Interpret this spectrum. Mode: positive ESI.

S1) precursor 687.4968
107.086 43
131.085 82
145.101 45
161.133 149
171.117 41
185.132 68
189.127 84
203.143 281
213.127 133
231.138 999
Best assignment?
Small ions: 161.133 C12H17+, 131.085 C10H11+. Ranked ion formulas (unconfirmed): C45H67O5+ (87% of fragment height). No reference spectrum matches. It comes off at 10.2 min.

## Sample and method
Source: Stachytarpheta cayennensis
Instrument: Q Exactive
Method: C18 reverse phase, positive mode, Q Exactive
Extract: methanol-water (4:1)
Latitude and longitude as deposited: 21.62 N, 158.01 W
Material: plant
Dataset: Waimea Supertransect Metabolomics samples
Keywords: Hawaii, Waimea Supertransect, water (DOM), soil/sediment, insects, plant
